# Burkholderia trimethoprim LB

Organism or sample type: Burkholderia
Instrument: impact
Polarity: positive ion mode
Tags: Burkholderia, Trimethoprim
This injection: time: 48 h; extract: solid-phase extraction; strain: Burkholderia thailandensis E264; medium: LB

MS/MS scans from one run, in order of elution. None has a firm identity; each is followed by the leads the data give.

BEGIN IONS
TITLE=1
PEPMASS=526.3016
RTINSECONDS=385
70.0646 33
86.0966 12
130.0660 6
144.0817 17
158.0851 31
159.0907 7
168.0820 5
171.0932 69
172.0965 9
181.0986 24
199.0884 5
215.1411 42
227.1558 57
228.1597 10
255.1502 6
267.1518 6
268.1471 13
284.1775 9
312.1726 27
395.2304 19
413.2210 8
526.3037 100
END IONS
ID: Tentative composition C28H40N5O5+. Estimated probability 0.66.
Structure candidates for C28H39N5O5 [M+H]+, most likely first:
  CC(C)CC1NC(C(=O)NCC(=O)N2CCCC2C(=O)NC(C(=O)O)C(C)C)Cc2c[nH]c3cccc1c23 (in silico) 0.11
  not listed 0.89
Peak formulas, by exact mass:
  70.0646: C4H8N+
  86.0966: C5H12N+
  130.0660: C9H8N+
  144.0817: C10H10N+
  158.0851: C10H10N2+•
  168.0820: C12H10N+
  171.0932: C11H11N2+
  181.0986: C9H13N2O2+
  227.1558: C15H19N2+
  255.1502: C16H19N2O+
  268.1471: C18H20O2+•
  284.1775: C17H22N3O+
  312.1726: C18H22N3O2+
  395.2304: C19H31N4O5+
  526.3037: C28H40N5O5+ precursor

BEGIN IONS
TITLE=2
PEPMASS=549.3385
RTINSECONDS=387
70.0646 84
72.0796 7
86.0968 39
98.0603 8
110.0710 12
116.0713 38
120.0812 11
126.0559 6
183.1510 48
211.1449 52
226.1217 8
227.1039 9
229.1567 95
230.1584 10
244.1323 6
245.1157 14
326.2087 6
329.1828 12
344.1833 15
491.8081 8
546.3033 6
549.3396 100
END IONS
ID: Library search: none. Formula: undetermined. Low-mass fragments fit 126.0559 C6H8NO2+, 116.0713 C5H10NO2+, 110.0710 C5H8N3+, 98.0603 C5H8NO+, 86.0968 C5H12N+, 70.0646 C4H8N+.

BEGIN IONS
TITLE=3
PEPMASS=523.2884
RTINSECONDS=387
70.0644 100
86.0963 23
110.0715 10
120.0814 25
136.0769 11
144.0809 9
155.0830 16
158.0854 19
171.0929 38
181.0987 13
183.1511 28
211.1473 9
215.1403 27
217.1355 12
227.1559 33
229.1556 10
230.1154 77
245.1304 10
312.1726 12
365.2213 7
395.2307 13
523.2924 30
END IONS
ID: Tentative composition C24H39N6O7+. The call may need more than this one scan. Estimated probability 0.56.
Peak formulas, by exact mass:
  70.0644: C4H8N+
  86.0963: C5H12N+
  110.0715: C5H8N3+
  136.0769: C8H10NO+
  144.0809: C10H10N+
  171.0929: C11H11N2+
  215.1403: C10H19N2O3+
  227.1559: C15H19N2+
  245.1304: C14H17N2O2+
  312.1726: C18H22N3O2+
  395.2307: C19H31N4O5+
  523.2924: C24H39N6O7+ precursor

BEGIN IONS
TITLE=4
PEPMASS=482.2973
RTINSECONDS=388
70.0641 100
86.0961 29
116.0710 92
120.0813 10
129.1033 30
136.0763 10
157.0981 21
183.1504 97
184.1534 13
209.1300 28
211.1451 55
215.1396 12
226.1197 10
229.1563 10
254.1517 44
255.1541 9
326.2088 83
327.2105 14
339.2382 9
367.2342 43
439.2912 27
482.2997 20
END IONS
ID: Likely formula C23H39N5O6 ([M+H]+, ion C23H40N5O6+). Class: Polypeptides. Estimated probability 1.00.
Peak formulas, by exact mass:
  86.0961: C5H12N+
  116.0710: C5H10NO2+
  129.1033: C6H13N2O+
  136.0763: C8H10NO+
  157.0981: C7H13N2O2+
  209.1300: C11H17N2O2+
  211.1451: C11H19N2O2+
  215.1396: C10H19N2O3+
  226.1197: C10H16N3O3+
  326.2088: C16H28N3O4+
  367.2342: C18H31N4O4+
  439.2912: C22H39N4O5+
  482.2997: C23H40N5O6+ precursor

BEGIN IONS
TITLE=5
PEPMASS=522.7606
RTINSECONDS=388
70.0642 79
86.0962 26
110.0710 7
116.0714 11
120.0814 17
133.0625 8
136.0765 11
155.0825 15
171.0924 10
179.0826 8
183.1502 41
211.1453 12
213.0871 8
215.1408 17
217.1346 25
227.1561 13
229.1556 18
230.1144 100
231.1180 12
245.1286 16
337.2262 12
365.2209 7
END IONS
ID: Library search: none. Formula: undetermined. Low-mass fragments fit 171.0924 C11H11N2+, 136.0765 C8H10NO+, 116.0714 C5H10NO2+, 110.0710 C5H8N3+, 86.0962 C5H12N+.

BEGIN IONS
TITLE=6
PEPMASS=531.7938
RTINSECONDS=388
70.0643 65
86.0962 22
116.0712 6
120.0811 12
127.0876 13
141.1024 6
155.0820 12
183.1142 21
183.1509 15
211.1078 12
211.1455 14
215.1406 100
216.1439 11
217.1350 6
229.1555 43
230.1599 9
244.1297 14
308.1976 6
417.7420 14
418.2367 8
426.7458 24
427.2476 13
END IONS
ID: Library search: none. Formula: undetermined. Low-mass fragments fit 155.0820 C7H11N2O2+, 127.0876 C6H11N2O+, 116.0712 C5H10NO2+, 86.0962 C5H12N+.

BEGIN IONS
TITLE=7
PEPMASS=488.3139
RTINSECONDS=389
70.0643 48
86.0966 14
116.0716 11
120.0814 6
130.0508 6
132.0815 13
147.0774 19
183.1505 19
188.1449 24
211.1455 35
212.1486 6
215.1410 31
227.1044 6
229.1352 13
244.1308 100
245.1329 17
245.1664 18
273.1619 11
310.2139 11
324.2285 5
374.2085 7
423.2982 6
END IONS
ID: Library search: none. Formula: undetermined. Low-mass fragments fit 132.0815 C9H10N+, 130.0508 C5H8NO3+, 116.0716 C5H10NO2+, 86.0966 C5H12N+.

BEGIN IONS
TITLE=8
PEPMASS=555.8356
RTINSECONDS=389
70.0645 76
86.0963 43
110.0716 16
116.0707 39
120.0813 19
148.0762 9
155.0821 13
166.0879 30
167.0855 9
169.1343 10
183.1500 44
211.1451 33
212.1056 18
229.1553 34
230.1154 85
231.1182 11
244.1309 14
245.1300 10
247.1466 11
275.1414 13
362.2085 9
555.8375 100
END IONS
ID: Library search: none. Formula: undetermined. Low-mass fragments fit 169.1343 C9H17N2O+, 155.0821 C7H11N2O2+, 116.0707 C5H10NO2+, 110.0716 C5H8N3+, 86.0963 C5H12N+, 70.0645 C4H8N+.

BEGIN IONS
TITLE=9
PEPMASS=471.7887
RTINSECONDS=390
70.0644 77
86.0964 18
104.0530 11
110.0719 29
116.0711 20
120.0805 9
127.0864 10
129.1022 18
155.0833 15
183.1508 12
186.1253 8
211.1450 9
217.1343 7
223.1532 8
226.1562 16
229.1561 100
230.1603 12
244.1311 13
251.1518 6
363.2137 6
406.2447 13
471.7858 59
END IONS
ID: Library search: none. Formula: undetermined. Low-mass fragments fit 116.0711 C5H10NO2+, 86.0964 C5H12N+.

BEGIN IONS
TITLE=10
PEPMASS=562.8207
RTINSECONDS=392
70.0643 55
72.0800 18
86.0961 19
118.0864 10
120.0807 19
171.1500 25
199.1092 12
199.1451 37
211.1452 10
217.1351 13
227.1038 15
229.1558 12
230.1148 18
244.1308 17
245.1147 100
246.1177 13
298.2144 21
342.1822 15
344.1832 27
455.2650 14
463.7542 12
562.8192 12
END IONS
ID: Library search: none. Formula: undetermined. Low-mass fragments fit 171.1500 C9H19N2O+, 118.0864 C5H12NO2+, 86.0961 C5H12N+.

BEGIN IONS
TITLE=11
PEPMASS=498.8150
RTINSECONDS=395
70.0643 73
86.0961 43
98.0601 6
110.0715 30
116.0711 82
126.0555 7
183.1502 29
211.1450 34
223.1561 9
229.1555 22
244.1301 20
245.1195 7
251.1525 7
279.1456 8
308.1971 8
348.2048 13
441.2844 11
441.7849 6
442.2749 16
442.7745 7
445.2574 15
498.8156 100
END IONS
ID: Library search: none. Formula: undetermined. Low-mass fragments fit 126.0555 C6H8NO2+, 116.0711 C5H10NO2+, 110.0715 C5H8N3+, 86.0961 C5H12N+.

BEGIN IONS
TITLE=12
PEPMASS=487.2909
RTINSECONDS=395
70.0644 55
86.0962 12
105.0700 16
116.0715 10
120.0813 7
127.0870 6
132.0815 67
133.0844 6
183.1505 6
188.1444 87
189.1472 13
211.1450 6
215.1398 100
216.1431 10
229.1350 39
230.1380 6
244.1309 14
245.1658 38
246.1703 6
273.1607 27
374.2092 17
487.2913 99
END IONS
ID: Likely formula C26H38N4O5 ([M+H]+, ion C26H39N4O5+). This scan alone may not settle the call. Estimated probability 0.72.
Peak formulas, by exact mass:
  70.0644: C4H8N+
  86.0962: C5H12N+
  105.0700: C8H9+
  116.0715: C5H10NO2+
  127.0870: C6H11N2O+
  132.0815: C9H10N+
  188.1444: C13H18N+
  211.1450: C11H19N2O2+
  215.1398: C10H19N2O3+
  229.1350: C14H17N2O+
  244.1309: C10H18N3O4+
  245.1658: C15H21N2O+
  273.1607: C16H21N2O2+
  374.2092: C20H28N3O4+
  487.2913: C26H39N4O5+ precursor

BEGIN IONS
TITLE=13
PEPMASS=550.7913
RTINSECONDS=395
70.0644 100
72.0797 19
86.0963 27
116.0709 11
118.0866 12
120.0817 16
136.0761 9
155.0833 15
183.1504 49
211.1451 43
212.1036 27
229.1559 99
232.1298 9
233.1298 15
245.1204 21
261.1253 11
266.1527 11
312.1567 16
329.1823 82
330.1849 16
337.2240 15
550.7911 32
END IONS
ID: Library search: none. Formula: undetermined. Low-mass fragments fit 136.0761 C8H10NO+, 118.0866 C5H12NO2+, 116.0709 C5H10NO2+, 86.0963 C5H12N+.

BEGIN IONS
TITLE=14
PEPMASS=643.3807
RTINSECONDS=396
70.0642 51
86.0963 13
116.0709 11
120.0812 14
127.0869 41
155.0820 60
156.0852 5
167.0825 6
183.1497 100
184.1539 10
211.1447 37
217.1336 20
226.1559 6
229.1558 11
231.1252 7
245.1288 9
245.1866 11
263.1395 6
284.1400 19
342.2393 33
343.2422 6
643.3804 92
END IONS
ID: Tentatively CCC(C)C(NC(=O)C1CCCN1C(=O)C(Cc1ccccc1)NC(=O)C1CCCN1C(=O)CN)C(=O)NC(CC(C)C)C(=O)O or a related isomer (C33H50N6O7, [M+H]+). Class: Polypeptides. Estimated probability 0.52.
Structure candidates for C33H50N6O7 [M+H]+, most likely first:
  CCC(C)C(NC(=O)C(NC(=O)C1CCCN1C(=O)C(Cc1ccccc1)NC(=O)C1CCCN1C(=O)CN)C(C)CC)C(=O)O 0.20
  CCC(C)C(NC(=O)C1CCCN1C(=O)C(Cc1ccccc1)NC(=O)C1CCCN1C(=O)CN)C(=O)NC(CC(C)C)C(=O)O 0.08
  not listed 0.72
Peak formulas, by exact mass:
  86.0963: C5H12N+
  116.0709: C5H10NO2+
  127.0869: C6H11N2O+
  155.0820: C7H11N2O2+
  167.0825: C8H11N2O2+
  211.1447: C11H19N2O2+
  217.1336: C13H17N2O+
  226.1559: C11H20N3O2+
  231.1252: C12H15N4O+
  245.1288: C14H17N2O2+
  245.1866: C12H25N2O3+
  263.1395: C14H19N2O3+
  284.1400: C16H18N3O2+
  342.2393: C17H32N3O4+
  643.3804: C33H51N6O7+ precursor

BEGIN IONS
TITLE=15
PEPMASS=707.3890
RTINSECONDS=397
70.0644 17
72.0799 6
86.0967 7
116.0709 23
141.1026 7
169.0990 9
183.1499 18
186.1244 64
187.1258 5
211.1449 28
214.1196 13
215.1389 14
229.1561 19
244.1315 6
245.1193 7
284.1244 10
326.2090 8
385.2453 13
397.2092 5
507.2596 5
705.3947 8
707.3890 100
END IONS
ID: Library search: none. Formula: undetermined. Low-mass fragments fit 116.0709 C5H10NO2+, 86.0967 C5H12N+.

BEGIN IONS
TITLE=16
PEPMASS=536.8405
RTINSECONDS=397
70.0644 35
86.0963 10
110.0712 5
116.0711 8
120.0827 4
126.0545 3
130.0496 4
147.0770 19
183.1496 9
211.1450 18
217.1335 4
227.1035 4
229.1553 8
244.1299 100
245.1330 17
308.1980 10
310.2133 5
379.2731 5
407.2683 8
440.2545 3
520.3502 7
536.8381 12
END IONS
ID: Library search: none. Formula: undetermined. Low-mass fragments fit 147.0770 C5H11N2O3+, 116.0711 C5H10NO2+, 86.0963 C5H12N+.

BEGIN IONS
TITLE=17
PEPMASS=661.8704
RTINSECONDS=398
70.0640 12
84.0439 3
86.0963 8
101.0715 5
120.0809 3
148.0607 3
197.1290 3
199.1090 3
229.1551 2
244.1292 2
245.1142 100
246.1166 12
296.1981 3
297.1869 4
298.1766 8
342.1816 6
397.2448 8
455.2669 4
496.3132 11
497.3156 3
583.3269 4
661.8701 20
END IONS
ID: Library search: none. Formula: undetermined. Low-mass fragments fit 101.0715 C4H9N2O+, 86.0963 C5H12N+.

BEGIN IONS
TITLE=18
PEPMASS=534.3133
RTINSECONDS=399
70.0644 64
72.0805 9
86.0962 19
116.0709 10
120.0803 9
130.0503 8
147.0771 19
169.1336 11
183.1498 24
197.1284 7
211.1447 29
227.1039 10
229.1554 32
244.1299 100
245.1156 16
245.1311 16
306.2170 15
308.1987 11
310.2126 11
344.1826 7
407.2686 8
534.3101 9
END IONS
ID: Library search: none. Formula: undetermined. Low-mass fragments fit 147.0771 C5H11N2O3+, 130.0503 C5H8NO3+, 116.0709 C5H10NO2+, 86.0962 C5H12N+, 72.0805 C4H10N+.

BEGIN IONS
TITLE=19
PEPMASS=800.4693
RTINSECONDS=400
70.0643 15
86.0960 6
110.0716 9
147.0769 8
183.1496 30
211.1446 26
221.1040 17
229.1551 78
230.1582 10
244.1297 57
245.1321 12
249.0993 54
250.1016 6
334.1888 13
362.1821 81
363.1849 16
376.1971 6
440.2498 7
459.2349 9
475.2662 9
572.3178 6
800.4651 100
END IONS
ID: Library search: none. Formula: undetermined. Low-mass fragments fit 147.0769 C5H11N2O3+, 110.0716 C5H8N3+, 86.0960 C5H12N+.

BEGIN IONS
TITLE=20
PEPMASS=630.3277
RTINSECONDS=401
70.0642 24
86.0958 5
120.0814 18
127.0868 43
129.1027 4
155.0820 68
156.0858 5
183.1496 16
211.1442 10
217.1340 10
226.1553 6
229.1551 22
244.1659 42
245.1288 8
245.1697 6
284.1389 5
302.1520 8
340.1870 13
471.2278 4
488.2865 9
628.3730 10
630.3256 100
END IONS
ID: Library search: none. Formula: undetermined. Low-mass fragments fit 155.0820 C7H11N2O2+, 129.1027 C6H13N2O+, 86.0958 C5H12N+.

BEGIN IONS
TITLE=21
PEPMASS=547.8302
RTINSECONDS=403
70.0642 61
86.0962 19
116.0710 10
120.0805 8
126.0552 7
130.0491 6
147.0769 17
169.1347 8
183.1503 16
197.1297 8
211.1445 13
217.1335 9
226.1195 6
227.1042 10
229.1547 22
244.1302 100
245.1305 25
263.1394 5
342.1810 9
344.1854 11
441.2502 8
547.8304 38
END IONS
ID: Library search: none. Formula: undetermined. Low-mass fragments fit 169.1347 C9H17N2O+, 147.0769 C5H11N2O3+, 116.0710 C5H10NO2+, 86.0962 C5H12N+.

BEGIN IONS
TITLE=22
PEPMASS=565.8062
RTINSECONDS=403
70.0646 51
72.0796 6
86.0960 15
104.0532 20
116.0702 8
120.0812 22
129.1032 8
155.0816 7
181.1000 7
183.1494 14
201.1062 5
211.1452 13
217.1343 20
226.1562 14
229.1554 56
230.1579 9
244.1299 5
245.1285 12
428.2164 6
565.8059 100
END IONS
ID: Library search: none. Formula: undetermined. Low-mass fragments fit 129.1032 C6H13N2O+, 116.0702 C5H10NO2+, 86.0960 C5H12N+, 70.0646 C4H8N+.
